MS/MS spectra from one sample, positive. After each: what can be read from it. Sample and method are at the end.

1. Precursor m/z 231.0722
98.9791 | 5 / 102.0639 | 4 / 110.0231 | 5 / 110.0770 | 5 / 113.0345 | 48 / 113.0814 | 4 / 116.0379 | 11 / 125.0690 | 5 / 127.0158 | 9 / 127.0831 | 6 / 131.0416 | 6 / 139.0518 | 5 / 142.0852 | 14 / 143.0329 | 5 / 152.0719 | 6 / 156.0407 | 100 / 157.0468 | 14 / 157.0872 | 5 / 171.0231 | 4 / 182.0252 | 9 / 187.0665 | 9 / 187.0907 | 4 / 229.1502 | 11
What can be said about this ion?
Neutral losses: C2H5NO2 to 156.0407. Formula candidates: C7H11N4O5+, score 0.13. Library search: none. Observed at 24 s.

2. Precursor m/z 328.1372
103.0459 | 9 / 107.0556 | 9 / 120.0811 | 100 "C8H10N+" / 130.0756 | 8 / 131.0400 | 8 / 132.0845 | 44 / 133.0761 | 8 / 143.0611 | 7 / 144.0835 | 15 / 152.0654 | 11 / 162.0886 | 20 / 163.1015 | 8 / 166.0850 | 27 "C9H12NO2+" / 178.0917 | 17 / 184.0750 | 10 "C12H10NO+" / 196.0682 | 7 / 198.0835 | 8 / 202.0837 | 14 / 228.1015 | 12 "C14H14NO2+" / 246.0739 | 7 / 246.1061 | 19 / 247.0671 | 8 / 247.1176 | 9 "C11H19O6+ loss of C4H3NO" / 264.1199 | 76 / 265.1213 | 18 / 292.0770 | 8 / 292.1168 | 34 "C15H18NO5+ loss of 2 H2O" / 310.1308 | 18 "C15H20NO6+ loss of H2O"
What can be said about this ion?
Ion C15H22NO7+, likely [M+H]+ of C15H21NO7; structure open. Confidence 0.84. Observed at 33 s.

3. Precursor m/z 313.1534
103.0546 | 21 "C8H7+" / 104.0503 | 4 "C7H6N+" / 120.0523 | 5 / 120.0804 | 100 "C8H10N+" / 121.0796 | 10 / 128.0710 | 7 "C6H10NO2+" / 129.1096 | 5 / 137.0629 | 5 / 166.0799 | 5 / 167.0834 | 5 "C8H11N2O2+" / 195.0580 | 4 / 196.1356 | 5 / 208.1084 | 6 / 213.0691 | 4 "C17H9+" / 241.0711 | 5 / 268.1267 | 4 / 291.0739 | 5 / 295.1518 | 4 / 311.1622 | 6
Identity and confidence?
Tentatively Phe-Phe, NC(Cc1ccccc1)C(=O)NC(Cc1ccccc1)C(=O)O or a related isomer (C18H20N2O3, [M+H]+). Class: Carboxylic acids and derivatives. Confidence 0.58. Observed at 183 s.
Chance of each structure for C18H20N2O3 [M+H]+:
Phe-Phe, NC(Cc1ccccc1)C(=O)NC(Cc1ccccc1)C(=O)O 0.58
something else 0.42

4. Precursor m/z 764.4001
125.0710 | 12 "C6H9N2O+" / 126.0802 | 9 / 136.0745 | 17 / 159.0990 | 14 / 171.1479 | 9 / 183.1532 | 8 / 199.1493 | 21 "C15H19+" / 233.1272 | 7 / 251.1360 | 8 "C8H19N4O5+" / 256.1450 | 31 "C15H18N3O+" / 261.0915 | 8 / 261.1250 | 9 / 271.1161 | 8 / 284.1395 | 40 "C16H18N3O2+" / 285.1511 | 9 / 289.1180 | 16 / 306.1478 | 41 / 317.1745 | 11 / 344.1866 | 7 / 374.1426 | 8 / 385.1879 | 17 / 403.1127 | 10 / 403.1956 | 100 / 404.1258 | 7 / 404.1910 | 24 / 566.2574 | 21 / 567.2693 | 8 / 621.9894 | 8
What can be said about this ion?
Ion C39H54N7O9+, likely [M+H]+ of C39H53N7O9; structure open. Confidence 0.74. Observed at 206 s.
Chance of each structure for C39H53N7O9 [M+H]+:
CC(C)C(N)C(=O)NC(C(=O)NC(Cc1ccc(O)cc1)C(=O)N1CCCC1C(=O)NC(Cc1c[nH]c2ccccc12)C(=O)NC(C(=O)O)C(C)O)C(C)C 0.40
something else 0.60

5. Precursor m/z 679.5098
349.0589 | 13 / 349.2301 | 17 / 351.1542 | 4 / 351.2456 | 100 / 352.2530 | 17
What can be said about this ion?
The ion is C38H72NaO8+. Another ion of the same compound would help confirm this. Much of the strong signal is not assigned to this ion. Observed at 401 s.

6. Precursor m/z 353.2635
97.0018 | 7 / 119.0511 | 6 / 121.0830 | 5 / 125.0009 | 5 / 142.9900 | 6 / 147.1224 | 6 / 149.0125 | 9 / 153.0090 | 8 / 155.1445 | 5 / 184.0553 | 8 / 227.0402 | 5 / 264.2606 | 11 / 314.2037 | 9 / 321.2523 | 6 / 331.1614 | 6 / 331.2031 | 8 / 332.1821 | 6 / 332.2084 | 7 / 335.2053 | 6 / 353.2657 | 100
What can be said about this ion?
The ion is C19H38NaO4+. Another ion of the same compound would help confirm this. Observed at 425 s.

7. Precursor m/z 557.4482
147.1387 | 4 "C8H19O2+" / 301.2110 | 100 "C18H30NaO2+" / 302.2073 | 15 / 303.2106 | 4 / 555.3912 | 4
Annotation?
Tentative composition C34H62NaO4+. Another ion of the same compound would help confirm this. Confidence 0.63. Observed at 450 s.

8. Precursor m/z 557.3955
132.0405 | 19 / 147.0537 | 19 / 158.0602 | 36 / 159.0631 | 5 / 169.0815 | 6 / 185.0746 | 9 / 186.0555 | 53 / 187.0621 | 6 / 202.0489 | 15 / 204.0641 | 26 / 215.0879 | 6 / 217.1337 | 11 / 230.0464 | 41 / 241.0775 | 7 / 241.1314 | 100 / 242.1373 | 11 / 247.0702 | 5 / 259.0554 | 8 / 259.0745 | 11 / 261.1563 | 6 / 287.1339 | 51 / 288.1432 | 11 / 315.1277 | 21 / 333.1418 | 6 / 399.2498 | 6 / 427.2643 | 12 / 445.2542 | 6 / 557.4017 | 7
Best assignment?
Formula candidates: C30H57N2O5S+, score 0.09. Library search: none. Observed at 479 s.

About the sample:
Source given for the study: animalia
Acquired on: maXis
Preparation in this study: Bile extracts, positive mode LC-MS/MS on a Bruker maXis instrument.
Method: positive mode LC-MS/MS, maXis
Material: bile
Data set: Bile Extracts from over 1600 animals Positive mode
Tags: Bile Acids, Animals, Bile Salts
